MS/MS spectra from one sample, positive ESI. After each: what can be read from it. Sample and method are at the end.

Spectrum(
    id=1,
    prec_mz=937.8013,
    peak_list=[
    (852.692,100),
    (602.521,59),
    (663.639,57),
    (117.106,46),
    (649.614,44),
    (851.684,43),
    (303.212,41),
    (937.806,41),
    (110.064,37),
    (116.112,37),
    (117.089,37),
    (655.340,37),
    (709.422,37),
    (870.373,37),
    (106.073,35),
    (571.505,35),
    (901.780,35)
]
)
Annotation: Ion formula probably C59H105N2O6+. Another ion of the same compound would help confirm this. (p = 0.77). Elutes at 8.4 min. CE 20.
Peak assignments: m/z 303.212 C23H27+; m/z 571.505 C33H67N2O5+; m/z 649.614 C42H81O4+; m/z 663.639 C42H83N2O3+; m/z 851.684 C53H91N2O6+ (loss of C6H14); m/z 852.692 C53H92N2O6+•; m/z 901.780 C59H101N2O4+ (loss of 2 H2O); m/z 937.806 C59H105N2O6+ (precursor)

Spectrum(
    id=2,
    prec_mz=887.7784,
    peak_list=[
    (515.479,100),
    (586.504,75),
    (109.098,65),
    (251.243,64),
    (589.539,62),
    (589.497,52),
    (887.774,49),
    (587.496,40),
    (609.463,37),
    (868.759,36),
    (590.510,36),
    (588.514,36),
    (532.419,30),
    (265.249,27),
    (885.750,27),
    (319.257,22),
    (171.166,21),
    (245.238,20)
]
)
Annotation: Composition C55H103N2O6+; not identified further. Another ion of the same compound would help confirm this. Elutes at 8.4 min. CE 20.

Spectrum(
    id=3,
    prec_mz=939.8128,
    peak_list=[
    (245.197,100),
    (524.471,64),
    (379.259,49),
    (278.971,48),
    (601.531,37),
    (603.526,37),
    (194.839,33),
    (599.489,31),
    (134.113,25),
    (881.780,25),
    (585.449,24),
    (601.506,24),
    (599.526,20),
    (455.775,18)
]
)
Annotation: Composition C59H107N2O6+; not identified further. Another ion of the same compound would help confirm this. (p = 0.94). Elutes at 8.6 min. CE 20.
Peak assignments: m/z 379.259 C21H35N2O4+; m/z 524.471 C35H60N2O+•; m/z 585.449 C37H61O5+; m/z 599.489 C38H65NO4+•; m/z 599.526 C36H71O6+; m/z 601.506 C38H67NO4+•; m/z 601.531 C38H69N2O3+; m/z 881.780 C57H103NO5+•

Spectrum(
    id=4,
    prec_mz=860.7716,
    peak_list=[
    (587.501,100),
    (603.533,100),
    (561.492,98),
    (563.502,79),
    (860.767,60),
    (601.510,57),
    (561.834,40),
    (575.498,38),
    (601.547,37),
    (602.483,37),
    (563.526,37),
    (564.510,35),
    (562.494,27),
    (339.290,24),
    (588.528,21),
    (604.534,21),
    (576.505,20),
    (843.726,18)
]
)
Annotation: Composition C54H102NO6+; not identified further. This scan alone may not settle the call. Elutes at 8.6 min. CE 20.

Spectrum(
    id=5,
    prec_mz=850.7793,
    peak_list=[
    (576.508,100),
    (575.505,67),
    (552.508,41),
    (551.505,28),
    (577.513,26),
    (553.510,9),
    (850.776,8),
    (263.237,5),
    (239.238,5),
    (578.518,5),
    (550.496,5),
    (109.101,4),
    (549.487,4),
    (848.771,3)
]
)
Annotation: Ion formula probably C53H102NO6+. Elutes at 8.8 min. CE 20.

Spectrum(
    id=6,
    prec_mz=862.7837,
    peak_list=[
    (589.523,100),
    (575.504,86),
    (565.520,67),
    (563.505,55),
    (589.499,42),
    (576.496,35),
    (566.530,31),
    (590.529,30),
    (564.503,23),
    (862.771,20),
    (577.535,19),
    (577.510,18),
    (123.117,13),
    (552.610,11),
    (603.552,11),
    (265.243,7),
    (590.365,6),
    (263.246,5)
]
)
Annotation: Composition C54H104NO6+; not identified further. Likely class: Glycerolipids. (p = 0.98). Elutes at 9.0 min. CE 20.
Peak assignments: m/z 123.117 C9H15+; m/z 552.610 C37H78NO+; m/z 563.505 C36H67O4+; m/z 565.520 C36H69O4+; m/z 575.504 C37H67O4+; m/z 576.496 C36H66NO4+

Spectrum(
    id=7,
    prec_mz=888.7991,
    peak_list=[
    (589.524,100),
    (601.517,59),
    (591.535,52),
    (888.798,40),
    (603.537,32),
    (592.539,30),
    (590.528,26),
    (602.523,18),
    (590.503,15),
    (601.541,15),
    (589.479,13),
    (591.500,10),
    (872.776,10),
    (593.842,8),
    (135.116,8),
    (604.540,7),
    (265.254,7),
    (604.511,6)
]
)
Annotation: Composition C56H106NO6+; not identified further. Elutes at 9.1 min. CE 20.

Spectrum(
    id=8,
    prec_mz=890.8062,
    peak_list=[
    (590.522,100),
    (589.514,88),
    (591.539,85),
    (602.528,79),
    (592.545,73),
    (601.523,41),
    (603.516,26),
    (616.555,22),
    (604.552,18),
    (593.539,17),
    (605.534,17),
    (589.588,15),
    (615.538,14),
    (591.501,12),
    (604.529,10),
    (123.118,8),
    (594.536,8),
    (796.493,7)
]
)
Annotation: Composition C56H106NO6+; not identified further. The selected precursor is its M+2 isotope peak. Elutes at 9.1 min. CE 20.

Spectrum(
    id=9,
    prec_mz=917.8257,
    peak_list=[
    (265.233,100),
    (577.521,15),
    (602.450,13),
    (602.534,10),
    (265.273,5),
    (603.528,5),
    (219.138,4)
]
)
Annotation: Composition C57H109N2O6+; not identified further. Another ion of the same compound would help confirm this. Much of the strong signal is not assigned to this ion. Elutes at 9.2 min. CE 20.

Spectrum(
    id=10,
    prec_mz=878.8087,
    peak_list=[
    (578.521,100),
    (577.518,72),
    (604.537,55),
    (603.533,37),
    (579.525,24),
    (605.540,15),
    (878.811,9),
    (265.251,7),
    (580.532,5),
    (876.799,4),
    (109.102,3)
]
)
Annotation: Composition C55H106NO6+; not identified further. The selected precursor is its M+2 isotope peak. Elutes at 9.2 min. CE 20.

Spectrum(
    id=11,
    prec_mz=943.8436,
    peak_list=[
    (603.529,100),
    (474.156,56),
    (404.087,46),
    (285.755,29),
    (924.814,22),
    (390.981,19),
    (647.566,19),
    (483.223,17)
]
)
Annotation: Composition C59H111N2O6+; not identified further. Another ion of the same compound would help confirm this. Elutes at 9.3 min. CE 20.

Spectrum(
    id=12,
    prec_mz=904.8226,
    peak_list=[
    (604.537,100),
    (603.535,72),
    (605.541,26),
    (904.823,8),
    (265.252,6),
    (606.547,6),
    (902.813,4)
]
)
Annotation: Composition C57H108NO6+; not identified further. The selected precursor is its M+2 isotope peak. Elutes at 9.3 min. CE 20.

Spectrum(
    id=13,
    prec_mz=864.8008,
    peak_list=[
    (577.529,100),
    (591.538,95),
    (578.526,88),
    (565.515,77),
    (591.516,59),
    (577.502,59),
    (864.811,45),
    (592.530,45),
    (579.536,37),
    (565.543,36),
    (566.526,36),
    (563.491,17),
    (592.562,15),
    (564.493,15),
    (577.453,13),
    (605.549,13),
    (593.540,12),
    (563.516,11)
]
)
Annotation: Ion formula probably C54H106NO6+. This scan alone may not settle the call. Elutes at 9.4 min. CE 20.

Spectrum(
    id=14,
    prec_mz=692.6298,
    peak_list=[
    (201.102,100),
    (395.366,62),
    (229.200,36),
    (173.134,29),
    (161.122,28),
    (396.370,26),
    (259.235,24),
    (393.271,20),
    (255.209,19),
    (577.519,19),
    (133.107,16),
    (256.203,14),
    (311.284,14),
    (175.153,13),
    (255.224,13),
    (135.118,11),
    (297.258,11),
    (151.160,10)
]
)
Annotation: Ion formula probably C47H82NO2+. This scan alone may not settle the call. Much of the strong signal is not assigned to this ion. Elutes at 9.6 min. CE 20.

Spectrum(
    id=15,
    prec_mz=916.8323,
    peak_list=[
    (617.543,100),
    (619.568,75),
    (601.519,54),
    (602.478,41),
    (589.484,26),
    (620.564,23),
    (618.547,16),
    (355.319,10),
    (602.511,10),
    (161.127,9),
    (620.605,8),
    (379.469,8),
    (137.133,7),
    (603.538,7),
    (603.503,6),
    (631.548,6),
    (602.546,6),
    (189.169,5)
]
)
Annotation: Composition C58H110NO6+; not identified further. Likely class: Glycerolipids. (p = 0.97). Elutes at 9.6 min. CE 20.
Peak assignments: m/z 137.133 C10H17+; m/z 355.319 C22H43O3+; m/z 589.484 C37H65O5+; m/z 601.519 C39H69O4+; m/z 603.538 C39H71O4+; m/z 619.568 C40H75O4+; m/z 620.564 C39H74NO4+

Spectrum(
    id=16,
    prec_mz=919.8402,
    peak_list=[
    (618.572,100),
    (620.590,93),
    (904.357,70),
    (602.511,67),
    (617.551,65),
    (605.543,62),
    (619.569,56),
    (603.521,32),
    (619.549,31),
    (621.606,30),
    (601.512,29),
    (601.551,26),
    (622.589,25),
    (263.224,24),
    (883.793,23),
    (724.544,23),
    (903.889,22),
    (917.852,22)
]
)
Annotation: Composition C57H111N2O6+; not identified further. Another ion of the same compound would help confirm this. Elutes at 9.6 min. CE 20.

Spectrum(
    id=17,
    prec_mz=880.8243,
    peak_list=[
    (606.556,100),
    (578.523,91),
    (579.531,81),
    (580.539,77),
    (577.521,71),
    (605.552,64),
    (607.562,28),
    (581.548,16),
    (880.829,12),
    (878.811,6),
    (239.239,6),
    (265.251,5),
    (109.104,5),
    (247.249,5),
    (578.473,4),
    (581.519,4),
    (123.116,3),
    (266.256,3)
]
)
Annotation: Composition C55H108NO6+; not identified further. The selected precursor is its M+2 isotope peak. Elutes at 9.6 min. CE 20.

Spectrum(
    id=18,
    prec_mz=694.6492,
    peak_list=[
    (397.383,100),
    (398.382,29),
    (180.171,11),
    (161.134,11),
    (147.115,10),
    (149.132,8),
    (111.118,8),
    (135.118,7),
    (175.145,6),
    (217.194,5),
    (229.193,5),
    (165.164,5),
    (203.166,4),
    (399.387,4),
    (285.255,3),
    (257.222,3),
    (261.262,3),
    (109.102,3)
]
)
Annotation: Tentatively SE 29:1/18:2, CCCCCC=CCC=CCCCCCCCC(=O)OC1CCC2(C)C(=CCC3C2CCC2(C)C(C(C)CCC(CC)C(C)C)CCC32)C1 or a related isomer (C47H80O2, [M+NH4]+). This scan alone may not settle the call. (p = 0.69). Elutes at 9.7 min. CE 20.
Ranked candidates for C47H80O2 [M+NH4]+: SE 29:1/18:2, CCCCCC=CCC=CCCCCCCCC(=O)OC1CCC2(C)C(=CCC3C2CCC2(C)C(C(C)CCC(CC)C(C)C)CCC32)C1, p=0.19; CCCCCCC=CC=CCCCCCCCC(=O)OC1CCC2(C)C(=CCC3C2CCC2(C)C(C(C)CCC(CC)C(C)C)CCC32)C1, p=0.11; CC=C(CCC(C)C1CCC2C3CC=C4CC(OC(=O)CCCCCCCC=CCCCCCCCC)CCC4(C)C3CCC12C)C(C)C, p=0.08; CCCCCCCCCC=CCCCCCCCC(=O)OC1CCC2(C)C(=CCC3C2CCC2(C)C(C(C)C=CC(C)C(C)C)CCC32)C1, p=0.06; other, p=0.56
Peak assignments: m/z 149.132 C11H17+; m/z 165.164 C12H21+; m/z 397.383 C29H49+

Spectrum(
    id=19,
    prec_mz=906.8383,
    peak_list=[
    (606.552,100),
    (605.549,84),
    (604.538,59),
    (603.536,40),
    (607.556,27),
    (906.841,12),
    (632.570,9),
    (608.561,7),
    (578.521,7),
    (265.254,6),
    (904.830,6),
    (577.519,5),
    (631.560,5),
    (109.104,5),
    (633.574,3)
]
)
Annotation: Composition C57H110NO6+; not identified further. The selected precursor is its M+2 isotope peak. Elutes at 9.7 min. CE 20.

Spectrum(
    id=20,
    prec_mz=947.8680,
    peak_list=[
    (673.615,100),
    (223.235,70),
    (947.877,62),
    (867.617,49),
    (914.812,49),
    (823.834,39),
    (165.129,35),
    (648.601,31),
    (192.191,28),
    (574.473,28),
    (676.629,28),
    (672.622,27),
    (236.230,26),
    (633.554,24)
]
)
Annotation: Ion formula probably C59H115N2O6+. Another ion of the same compound would help confirm this. Elutes at 10.2 min. CE 20.

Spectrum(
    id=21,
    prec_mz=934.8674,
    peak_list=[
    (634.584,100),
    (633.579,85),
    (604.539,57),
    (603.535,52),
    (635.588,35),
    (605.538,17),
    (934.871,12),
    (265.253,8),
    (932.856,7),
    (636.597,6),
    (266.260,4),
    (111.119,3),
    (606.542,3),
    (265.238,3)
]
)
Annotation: Composition C59H114NO6+; not identified further. The selected precursor is its M+2 isotope peak. Elutes at 10.2 min. CE 20.

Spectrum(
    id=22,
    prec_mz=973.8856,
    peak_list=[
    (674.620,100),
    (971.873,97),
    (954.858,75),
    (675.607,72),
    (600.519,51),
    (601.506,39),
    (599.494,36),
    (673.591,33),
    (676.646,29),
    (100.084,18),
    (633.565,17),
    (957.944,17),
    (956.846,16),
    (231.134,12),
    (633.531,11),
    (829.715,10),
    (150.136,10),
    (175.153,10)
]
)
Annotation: Ion formula probably C61H117N2O6+. Another ion of the same compound would help confirm this. (p = 0.88). Elutes at 10.2 min. CE 20.
Peak assignments: m/z 231.134 C10H19N2O4+; m/z 600.519 C35H70NO6+; m/z 601.506 C38H67NO4+•; m/z 633.531 C39H71NO5+•; m/z 673.591 C42H77N2O4+; m/z 675.607 C42H79N2O4+; m/z 829.715 C52H95NO6+•

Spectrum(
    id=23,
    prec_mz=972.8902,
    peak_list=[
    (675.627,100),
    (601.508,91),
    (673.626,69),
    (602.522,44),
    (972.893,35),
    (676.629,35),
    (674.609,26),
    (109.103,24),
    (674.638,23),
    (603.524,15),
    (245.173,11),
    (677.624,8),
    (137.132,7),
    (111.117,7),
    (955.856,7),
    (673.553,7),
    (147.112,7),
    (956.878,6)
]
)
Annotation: Composition C62H118NO6+; not identified further. Likely class: Glycerolipids. This scan alone may not settle the call. (p = 0.96). Elutes at 10.6 min. CE 20.
Peak assignments: m/z 111.117 C8H15+; m/z 137.132 C10H17+; m/z 601.508 C38H67NO4+•; m/z 674.609 C43H80NO4+; m/z 675.627 C44H83O4+; m/z 972.893 C62H118NO6+ (precursor)

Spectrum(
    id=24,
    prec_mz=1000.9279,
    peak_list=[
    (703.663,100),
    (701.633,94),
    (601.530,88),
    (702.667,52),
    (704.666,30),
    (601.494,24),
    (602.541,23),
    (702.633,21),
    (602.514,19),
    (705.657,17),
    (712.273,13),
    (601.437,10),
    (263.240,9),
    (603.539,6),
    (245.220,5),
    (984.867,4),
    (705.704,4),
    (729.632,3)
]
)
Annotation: Composition C64H122NO6+; not identified further. Likely class: Glycerolipids. This scan alone may not settle the call. (p = 0.97). Elutes at 11.1 min. CE 20.
Peak assignments: m/z 602.514 C38H68NO4+; m/z 701.633 C45H83NO4+•; m/z 703.663 C46H87O4+

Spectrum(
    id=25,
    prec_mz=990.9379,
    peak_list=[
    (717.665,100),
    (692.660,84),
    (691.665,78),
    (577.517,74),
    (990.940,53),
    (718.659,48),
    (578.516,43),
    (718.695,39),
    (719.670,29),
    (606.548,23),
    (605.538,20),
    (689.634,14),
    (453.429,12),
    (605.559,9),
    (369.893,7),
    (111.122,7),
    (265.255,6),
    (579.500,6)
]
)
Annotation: Composition C63H124NO6+; not identified further. This scan alone may not settle the call. (p = 0.95). Elutes at 11.9 min. CE 20.
Peak assignments: m/z 453.429 C29H57O3+; m/z 577.517 C37H69O4+; m/z 578.516 C36H68NO4+; m/z 579.500 C36H67O5+; m/z 605.538 C38H71NO4+•; m/z 606.548 C38H72NO4+; m/z 689.634 C44H83NO4+•; m/z 717.665 C46H87NO4+•; m/z 990.940 C63H124NO6+ (precursor)

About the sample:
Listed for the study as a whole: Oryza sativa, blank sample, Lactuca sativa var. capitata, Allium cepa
Instrument: Waters Xevo G2 Q-Tof
Run details: cultivar: Koshihikari; organism: Oryza sativa; tissue: caryopsis
Title: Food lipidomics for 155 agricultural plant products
